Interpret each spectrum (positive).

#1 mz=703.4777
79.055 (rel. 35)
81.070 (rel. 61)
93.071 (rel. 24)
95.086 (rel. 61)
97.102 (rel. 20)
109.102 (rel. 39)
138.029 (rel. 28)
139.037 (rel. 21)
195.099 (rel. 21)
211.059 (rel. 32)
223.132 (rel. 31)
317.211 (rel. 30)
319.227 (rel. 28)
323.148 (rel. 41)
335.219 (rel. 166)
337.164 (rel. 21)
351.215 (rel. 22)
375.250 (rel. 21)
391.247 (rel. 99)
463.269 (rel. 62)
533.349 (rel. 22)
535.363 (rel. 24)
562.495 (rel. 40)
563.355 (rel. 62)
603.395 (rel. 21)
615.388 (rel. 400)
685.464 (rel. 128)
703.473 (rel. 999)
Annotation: Fragments with one fitting formula: 109.102 C8H13+, 95.086 C7H11+, 93.071 C7H9+, 81.070 C6H9+. Eluted at 13.9 min.

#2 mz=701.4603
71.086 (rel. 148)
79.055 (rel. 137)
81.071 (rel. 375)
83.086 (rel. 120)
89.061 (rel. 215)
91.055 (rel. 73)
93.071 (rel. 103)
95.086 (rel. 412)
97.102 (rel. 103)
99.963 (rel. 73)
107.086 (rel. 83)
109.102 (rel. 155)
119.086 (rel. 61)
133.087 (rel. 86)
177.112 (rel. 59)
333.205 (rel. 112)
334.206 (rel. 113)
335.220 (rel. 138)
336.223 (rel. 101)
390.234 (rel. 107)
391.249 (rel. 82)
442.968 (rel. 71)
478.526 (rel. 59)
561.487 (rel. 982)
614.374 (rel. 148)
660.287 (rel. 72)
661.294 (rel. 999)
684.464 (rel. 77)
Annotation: Fragments with one fitting formula: 119.086 C9H11+, 97.102 C7H13+, 95.086 C7H11+, 91.055 C7H7+, 83.086 C6H11+, 81.071 C6H9+, 79.055 C6H7+. Eluted at 13.6 min.

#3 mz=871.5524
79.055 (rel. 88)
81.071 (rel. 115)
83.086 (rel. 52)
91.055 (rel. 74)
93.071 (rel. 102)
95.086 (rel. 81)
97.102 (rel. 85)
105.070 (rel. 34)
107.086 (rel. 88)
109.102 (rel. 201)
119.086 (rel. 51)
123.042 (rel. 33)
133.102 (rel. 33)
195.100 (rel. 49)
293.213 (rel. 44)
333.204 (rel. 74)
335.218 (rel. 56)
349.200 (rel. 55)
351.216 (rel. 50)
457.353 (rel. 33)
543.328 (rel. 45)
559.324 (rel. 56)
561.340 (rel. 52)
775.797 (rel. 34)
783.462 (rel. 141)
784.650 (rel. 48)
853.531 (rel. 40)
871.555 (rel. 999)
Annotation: Fragments with one fitting formula: 133.102 C10H13+, 119.086 C9H11+, 109.102 C8H13+, 107.086 C8H11+, 105.070 C8H9+, 97.102 C7H13+, 95.086 C7H11+, 91.055 C7H7+. Eluted at 14.0 min.

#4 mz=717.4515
79.055 (rel. 61) C6H7+
81.070 (rel. 132) C6H9+
83.086 (rel. 55) C6H11+
89.060 (rel. 66)
93.070 (rel. 75) C7H9+
95.086 (rel. 159) C7H11+
107.086 (rel. 57) C8H11+
109.101 (rel. 316) C8H13+
119.086 (rel. 52) C9H11+
181.047 (rel. 173) C7H10NaO4+
195.099 (rel. 144) C9H16NaO3+
265.141 (rel. 158) C13H22NaO4+
339.141 (rel. 57)
349.233 (rel. 71)
365.155 (rel. 76)
377.231 (rel. 88) C20H34NaO5+
405.224 (rel. 213) C21H34NaO6+
421.222 (rel. 52) C23H33O7+
449.251 (rel. 83) C23H38NaO7+
457.255 (rel. 108) C25H38NaO6+
491.260 (rel. 74)
527.335 (rel. 79) C30H48NaO6+ (loss of C9H18O4)
545.348 (rel. 146)
576.507 (rel. 341)
577.334 (rel. 62) C30H50NaO9+ (loss of C9H16O)
629.366 (rel. 580) C34H54NaO9+ (loss of C5H12O)
699.442 (rel. 196)
717.461 (rel. 999) C39H66NaO10+ precursor
Annotation: Tentative composition C39H66NaO10+. This ion alone may not settle the call. Eluted at 13.9 min.

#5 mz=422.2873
140.068 (rel. 128) C5H11NNaO2+
378.298 (rel. 999) C21H41NNaO3+ (loss of CO2)
381.261 (rel. 47) C20H38NaO5+ (loss of C2H3N)
422.287 (rel. 796) C22H41NNaO5+ precursor
Annotation: Tentative composition C22H41NNaO5+. Eluted at 14.0 min.

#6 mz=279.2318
71.086 (rel. 51) C5H11+
79.055 (rel. 84) C6H7+
81.070 (rel. 262) C6H9+ (loss of C12H22O2)
83.086 (rel. 117) C6H11+ (loss of C12H20O2)
91.055 (rel. 34)
93.070 (rel. 152) C7H9+ (loss of C11H22O2)
95.086 (rel. 238) C7H11+ (loss of C11H20O2)
97.065 (rel. 38)
99.081 (rel. 38)
107.086 (rel. 113) C8H11+ (loss of C10H20O2)
109.102 (rel. 125) C8H13+ (loss of C10H18O2)
119.086 (rel. 33)
121.101 (rel. 94) C9H13+ (loss of C9H18O2)
123.117 (rel. 44) C9H15+ (loss of C9H16O2)
131.086 (rel. 35)
133.101 (rel. 31)
135.081 (rel. 34)
135.117 (rel. 118) C10H15+ (loss of C8H16O2)
137.132 (rel. 42) C10H17+ (loss of C8H14O2)
147.117 (rel. 50) C11H15+ (loss of C7H16O2)
149.132 (rel. 31)
153.127 (rel. 156) C10H17O+ (loss of C8H14O)
173.051 (rel. 44)
201.046 (rel. 45)
219.057 (rel. 999)
243.211 (rel. 42) C18H27+ (loss of 2 H2O)
261.221 (rel. 70) C18H29O+ (loss of H2O)
279.232 (rel. 195) C18H31O2+ precursor
Annotation: The ion is C18H31O2+. Eluted at 13.8 min.

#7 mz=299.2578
71.086 (rel. 284) C5H11+
74.060 (rel. 19)
81.071 (rel. 196) C6H9+
83.086 (rel. 108) C6H11+
85.102 (rel. 192) C6H13+
89.060 (rel. 19)
95.086 (rel. 276) C7H11+
97.065 (rel. 17)
97.102 (rel. 81) C7H13+
103.076 (rel. 25) C5H11O2+ (loss of C13H24O)
109.102 (rel. 141) C8H13+ (loss of C10H22O3)
111.117 (rel. 51) C8H15+ (loss of C10H20O3)
123.117 (rel. 50) C9H15+ (loss of C9H20O3)
124.938 (rel. 211)
125.133 (rel. 25) C9H17+ (loss of C9H18O3)
137.133 (rel. 30) C10H17+ (loss of C8H18O3)
142.948 (rel. 25)
151.148 (rel. 21) C11H19+ (loss of C7H16O3)
156.964 (rel. 489)
209.078 (rel. 20)
238.995 (rel. 20)
243.232 (rel. 66) C15H31O2+ (loss of C3H4O)
253.011 (rel. 28)
256.300 (rel. 67)
257.005 (rel. 62)
258.095 (rel. 18)
281.052 (rel. 32)
299.258 (rel. 999) C18H35O3+ precursor
Annotation: The ion is C18H35O3+. Likely class: Glycerolipids. Eluted at 14.0 min.

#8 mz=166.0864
84.045 (rel. 27)
103.055 (rel. 53) C8H7+ (loss of CH5NO2)
115.964 (rel. 111)
116.972 (rel. 66)
120.081 (rel. 999) C8H10N+ (loss of CH2O2)
124.087 (rel. 567)
125.072 (rel. 56)
125.081 (rel. 44)
131.049 (rel. 27)
133.975 (rel. 54)
138.103 (rel. 38)
148.087 (rel. 29)
149.071 (rel. 25)
166.086 (rel. 65) C9H12NO2+ precursor
Annotation: Tentatively Phenylalanine, NC(Cc1ccccc1)C(=O)O (C9H11NO2, [M+H]+). Likely class: Carboxylic acids and derivatives. Eluted at 13.6 min.
Chance of each structure for C9H11NO2 [M+H]+: Phenylalanine, NC(Cc1ccccc1)C(=O)O 0.64 | something else 0.36

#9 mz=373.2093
83.086 (rel. 13) C6H11+
95.011 (rel. 6)
95.086 (rel. 10) C7H11+
96.042 (rel. 33) C3H7NNaO+
97.065 (rel. 9) C6H9O+
97.102 (rel. 15) C7H13+
107.086 (rel. 9) C8H11+
111.080 (rel. 8) C7H11O+
121.101 (rel. 9) C9H13+
124.037 (rel. 143) C4H7NNaO2+
175.048 (rel. 11) C7H8N2NaO2+ (loss of C12H22O2)
193.059 (rel. 10) C7H10N2NaO3+ (loss of C12H20O)
289.188 (rel. 6)
290.172 (rel. 19) C15H25NNaO3+ (loss of C4H5NO)
329.219 (rel. 7)
345.215 (rel. 205) C18H30N2NaO3+ (loss of CO)
373.210 (rel. 999) C19H30N2NaO4+ precursor
Annotation: Tentative composition C19H30N2NaO4+. Eluted at 13.6 min.

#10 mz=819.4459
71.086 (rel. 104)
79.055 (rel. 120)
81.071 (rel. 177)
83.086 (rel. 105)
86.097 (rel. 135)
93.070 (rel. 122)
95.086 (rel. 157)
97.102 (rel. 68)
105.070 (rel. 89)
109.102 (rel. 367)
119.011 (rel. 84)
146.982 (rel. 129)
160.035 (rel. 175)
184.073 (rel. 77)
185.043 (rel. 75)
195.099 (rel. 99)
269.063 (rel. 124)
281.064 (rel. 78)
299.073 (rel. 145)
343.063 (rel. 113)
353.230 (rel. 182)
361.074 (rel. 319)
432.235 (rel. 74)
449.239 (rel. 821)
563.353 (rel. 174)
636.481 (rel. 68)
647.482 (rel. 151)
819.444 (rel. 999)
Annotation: Fragments with one fitting formula: 109.102 C8H13+, 105.070 C8H9+, 97.102 C7H13+, 95.086 C7H11+, 93.070 C7H9+, 86.097 C5H12N+, 83.086 C6H11+, 81.071 C6H9+, 71.086 C5H11+. Eluted at 13.7 min.

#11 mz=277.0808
71.050 (rel. 22)
81.071 (rel. 29)
93.070 (rel. 25)
95.086 (rel. 27)
107.086 (rel. 40) C8H11+ (loss of CH8NaO6P)
125.096 (rel. 58) C8H13O+ (loss of CH6NaO5P)
134.982 (rel. 999) CH5NaO4P+ (loss of C8H14O2)
143.107 (rel. 473) C8H15O2+ (loss of CH4NaO4P)
259.071 (rel. 35)
277.081 (rel. 126) C9H19NaO6P+ precursor
Annotation: Ion C9H19NaO6P+, likely [M+Na]+ of C9H19O6P; structure open. Eluted at 13.8 min.

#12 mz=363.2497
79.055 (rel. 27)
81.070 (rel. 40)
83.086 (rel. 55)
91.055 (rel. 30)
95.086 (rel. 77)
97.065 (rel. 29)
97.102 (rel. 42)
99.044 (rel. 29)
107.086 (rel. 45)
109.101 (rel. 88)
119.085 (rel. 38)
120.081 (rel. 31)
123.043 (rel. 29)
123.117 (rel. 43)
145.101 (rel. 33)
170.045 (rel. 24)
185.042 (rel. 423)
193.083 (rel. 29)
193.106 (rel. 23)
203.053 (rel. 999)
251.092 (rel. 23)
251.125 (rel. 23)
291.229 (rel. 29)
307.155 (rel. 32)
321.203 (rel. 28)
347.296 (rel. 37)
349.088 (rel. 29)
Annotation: Fragments with one fitting formula: 109.101 C8H13+, 95.086 C7H11+, 83.086 C6H11+. Eluted at 13.5 min.

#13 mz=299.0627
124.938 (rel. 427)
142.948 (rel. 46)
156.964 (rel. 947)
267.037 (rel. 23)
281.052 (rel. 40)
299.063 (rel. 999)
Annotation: Reads as inorganic or metal-containing ion. Eluted at 13.7 min.

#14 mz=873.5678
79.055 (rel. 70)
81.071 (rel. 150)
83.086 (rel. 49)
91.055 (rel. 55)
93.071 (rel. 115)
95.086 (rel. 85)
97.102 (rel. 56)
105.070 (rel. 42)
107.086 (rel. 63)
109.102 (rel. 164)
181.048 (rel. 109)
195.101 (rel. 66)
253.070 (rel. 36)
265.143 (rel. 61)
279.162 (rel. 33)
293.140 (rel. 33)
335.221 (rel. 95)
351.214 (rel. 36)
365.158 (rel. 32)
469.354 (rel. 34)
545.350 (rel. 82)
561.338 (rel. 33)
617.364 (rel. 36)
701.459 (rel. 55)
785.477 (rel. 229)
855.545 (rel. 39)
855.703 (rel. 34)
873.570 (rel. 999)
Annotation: Fragments with one fitting formula: 109.102 C8H13+, 105.070 C8H9+, 97.102 C7H13+, 95.086 C7H11+, 91.055 C7H7+, 81.071 C6H9+, 79.055 C6H7+. Eluted at 14.0 min.

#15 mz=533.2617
71.086 (rel. 101) C5H11+
79.055 (rel. 136) C6H7+
81.071 (rel. 312) C6H9+
83.086 (rel. 204) C6H11+
93.071 (rel. 174) C7H9+
95.086 (rel. 361) C7H11+
97.065 (rel. 144) C6H9O+
105.128 (rel. 98)
107.086 (rel. 159) C8H11+
109.101 (rel. 323) C8H13+
111.080 (rel. 102) C7H11O+
123.042 (rel. 182) C5H8NaO2+
123.116 (rel. 92) C9H15+
201.148 (rel. 133)
255.121 (rel. 118) C11H20NaO5+
263.258 (rel. 155)
269.135 (rel. 280) C12H22NaO5+
335.218 (rel. 200) C15H31N2O6+ (loss of C14H7Na)
435.934 (rel. 106)
474.259 (rel. 130)
517.265 (rel. 999)
Annotation: Ion C29H38N2NaO6+, likely [M+Na]+ of C29H38N2O6; structure open. This ion alone may not settle the call. Eluted at 13.4 min.

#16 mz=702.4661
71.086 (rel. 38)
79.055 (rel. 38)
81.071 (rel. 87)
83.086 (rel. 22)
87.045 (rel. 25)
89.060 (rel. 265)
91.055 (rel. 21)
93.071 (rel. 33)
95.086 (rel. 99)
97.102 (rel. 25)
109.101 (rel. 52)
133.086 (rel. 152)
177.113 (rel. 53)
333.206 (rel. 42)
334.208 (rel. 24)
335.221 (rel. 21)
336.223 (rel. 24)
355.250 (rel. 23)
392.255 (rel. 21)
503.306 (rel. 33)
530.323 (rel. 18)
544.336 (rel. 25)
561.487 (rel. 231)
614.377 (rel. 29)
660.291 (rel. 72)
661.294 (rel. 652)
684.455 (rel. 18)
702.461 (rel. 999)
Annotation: Fragments with one fitting formula: 133.086 C6H13O3+, 109.101 C8H13+, 95.086 C7H11+, 89.060 C4H9O2+, 81.071 C6H9+. Eluted at 13.5 min.

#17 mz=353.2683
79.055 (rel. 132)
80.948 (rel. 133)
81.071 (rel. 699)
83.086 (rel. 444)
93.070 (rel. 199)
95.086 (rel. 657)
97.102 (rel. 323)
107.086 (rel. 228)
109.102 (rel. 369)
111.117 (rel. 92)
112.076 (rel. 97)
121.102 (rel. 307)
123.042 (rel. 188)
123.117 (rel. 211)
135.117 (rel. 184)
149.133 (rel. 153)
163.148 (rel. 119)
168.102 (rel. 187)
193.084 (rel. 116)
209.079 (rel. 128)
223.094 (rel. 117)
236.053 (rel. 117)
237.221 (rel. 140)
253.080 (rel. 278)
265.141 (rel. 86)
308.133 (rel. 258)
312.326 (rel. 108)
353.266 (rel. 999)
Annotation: Fragments with one fitting formula: 149.133 C11H17+, 135.117 C10H15+, 123.117 C9H15+, 121.102 C9H13+, 112.076 C6H10NO+, 111.117 C8H15+, 109.102 C8H13+, 107.086 C8H11+, 97.102 C7H13+, 95.086 C7H11+, 93.070 C7H9+, 83.086 C6H11+, 81.071 C6H9+, 79.055 C6H7+. Eluted at 13.7 min.

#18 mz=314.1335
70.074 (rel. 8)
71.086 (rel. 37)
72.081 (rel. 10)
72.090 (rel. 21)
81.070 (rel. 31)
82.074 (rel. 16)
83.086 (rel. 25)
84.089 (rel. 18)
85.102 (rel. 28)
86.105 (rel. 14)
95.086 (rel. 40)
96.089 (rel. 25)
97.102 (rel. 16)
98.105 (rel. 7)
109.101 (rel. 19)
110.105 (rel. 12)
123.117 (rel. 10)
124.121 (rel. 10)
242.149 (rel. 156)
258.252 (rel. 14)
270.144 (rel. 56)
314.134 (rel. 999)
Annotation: Neutral losses: CO2 to 270.144. Fragments with one fitting formula: 109.101 C8H13+, 97.102 C7H13+, 95.086 C7H11+, 85.102 C6H13+, 83.086 C6H11+, 81.070 C6H9+, 72.081 C4H10N+, 71.086 C5H11+. Eluted at 13.8 min.

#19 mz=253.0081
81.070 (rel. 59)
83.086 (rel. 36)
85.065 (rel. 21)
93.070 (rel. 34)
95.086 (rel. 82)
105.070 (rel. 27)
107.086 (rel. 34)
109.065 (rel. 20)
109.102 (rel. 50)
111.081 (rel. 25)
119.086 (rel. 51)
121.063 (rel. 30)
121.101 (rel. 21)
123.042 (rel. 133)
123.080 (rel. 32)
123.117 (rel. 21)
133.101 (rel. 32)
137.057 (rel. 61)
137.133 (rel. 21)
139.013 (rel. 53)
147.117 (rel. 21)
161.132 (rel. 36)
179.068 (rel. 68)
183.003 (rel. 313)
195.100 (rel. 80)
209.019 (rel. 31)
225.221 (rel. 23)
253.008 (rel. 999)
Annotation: Tentative composition C8H10N2NaO2S2+. Eluted at 13.6 min.

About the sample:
Sample origin: Streptomyces clavuligerus
Instrument: Q Exactive
Extract: methanol
Genotype: nocE overexpression
Study: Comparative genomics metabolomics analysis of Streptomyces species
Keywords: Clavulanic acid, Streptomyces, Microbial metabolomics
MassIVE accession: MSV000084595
